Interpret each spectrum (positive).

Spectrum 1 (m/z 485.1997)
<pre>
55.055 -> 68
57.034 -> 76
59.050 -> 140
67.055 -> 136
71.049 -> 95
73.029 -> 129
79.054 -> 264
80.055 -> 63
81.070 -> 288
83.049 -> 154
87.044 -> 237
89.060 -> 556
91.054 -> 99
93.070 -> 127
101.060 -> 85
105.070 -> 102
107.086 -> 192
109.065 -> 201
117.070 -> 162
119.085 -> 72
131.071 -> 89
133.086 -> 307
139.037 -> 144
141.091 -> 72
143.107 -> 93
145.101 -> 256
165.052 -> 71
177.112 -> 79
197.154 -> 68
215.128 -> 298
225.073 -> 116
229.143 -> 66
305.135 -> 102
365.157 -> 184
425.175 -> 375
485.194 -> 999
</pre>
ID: Neutral losses: C6H12O6 to 305.135. By mass alone: 145.101 C11H13+, 143.107 C8H15O2+, 131.071 C6H11O3+, 119.085 C9H11+, 117.070 C9H9+, 109.065 C7H9O+, 107.086 C8H11+, 105.070 C8H9+, 101.060 C5H9O2+, 93.070 C7H9+, 91.054 C7H7+, 89.060 C4H9O2+, 87.044 C4H7O2+, 83.049 C5H7O+, 81.070 C6H9+, 79.054 C6H7+, 73.029 C3H5O2+, 71.049 C4H7O+, 67.055 C5H7+, 59.050 C3H7O+, 57.034 C3H5O+, 55.055 C4H7+. tR 257 s.

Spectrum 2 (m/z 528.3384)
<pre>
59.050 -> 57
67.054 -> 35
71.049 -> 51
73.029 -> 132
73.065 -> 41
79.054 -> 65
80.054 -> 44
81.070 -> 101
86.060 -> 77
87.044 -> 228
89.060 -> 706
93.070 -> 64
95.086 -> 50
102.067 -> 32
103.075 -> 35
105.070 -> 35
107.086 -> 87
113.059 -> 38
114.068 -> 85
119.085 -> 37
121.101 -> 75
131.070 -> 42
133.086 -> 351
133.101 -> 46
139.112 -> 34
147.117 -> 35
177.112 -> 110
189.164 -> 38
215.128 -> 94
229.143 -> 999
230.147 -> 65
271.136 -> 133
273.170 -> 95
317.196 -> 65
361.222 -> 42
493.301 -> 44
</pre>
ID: C24H50NO11+; most likely C24H46O11 as [M+NH4]+. No structure assigned. (p = 0.86). tR 259 s.
Annotated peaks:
  59.050 C3H7O+
  71.049 C4H7O+
  73.029 C3H5O2+
  73.065 C4H9O+
  79.054 C6H7+
  81.070 C6H9+
  87.044 C4H7O2+
  89.060 C4H9O2+
  93.070 C7H9+
  95.086 C7H11+
  107.086 C8H11+
  121.101 C9H13+
  131.070 C6H11O3+
  177.112 C8H17O4+
  215.128 C11H19O4+
  229.143 C12H21O4+
  273.170 C14H25O5+
  493.301 C24H45O10+ (loss of H2O + NH3)

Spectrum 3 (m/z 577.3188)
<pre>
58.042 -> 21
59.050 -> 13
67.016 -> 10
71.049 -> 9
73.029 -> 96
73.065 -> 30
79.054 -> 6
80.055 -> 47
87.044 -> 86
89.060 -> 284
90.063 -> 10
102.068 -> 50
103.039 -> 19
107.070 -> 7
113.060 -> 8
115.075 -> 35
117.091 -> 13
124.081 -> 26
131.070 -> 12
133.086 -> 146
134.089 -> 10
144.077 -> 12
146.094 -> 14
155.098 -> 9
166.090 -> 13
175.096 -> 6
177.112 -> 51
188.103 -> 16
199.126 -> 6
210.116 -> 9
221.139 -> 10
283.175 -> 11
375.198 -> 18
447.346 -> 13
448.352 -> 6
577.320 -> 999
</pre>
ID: Tentatively O=C(CCCCCCCCC(=O)OCCOCCOCCOCCO)OCCOCCOCCOCCO (C26H50O12, [M+Na]+). This ion alone may not settle the call. (p = 0.61). tR 260 s.
Annotated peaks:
  59.050 C3H7O+
  73.029 C3H5O2+
  73.065 C4H9O+
  87.044 C4H7O2+
  89.060 C4H9O2+
  103.039 C4H7O3+
  115.075 C6H11O2+
  117.091 C6H13O2+
  131.070 C6H11O3+
  177.112 C8H17O4+
  283.175 C12H27O7+
  375.198 C16H32NaO8+
  577.320 C26H50NaO12+ precursor

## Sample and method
Organism or sample type: Homo sapiens
Acquired on: Q Exactive
Study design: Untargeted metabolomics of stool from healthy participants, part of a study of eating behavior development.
Method: C18 RP-UHPLC, Q Exactive, positive mode
Material: stool
Clinical group: healthy
Extract: ethanol-water (9:1)
Study: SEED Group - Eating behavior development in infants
Keywords: Metabolomics
MassIVE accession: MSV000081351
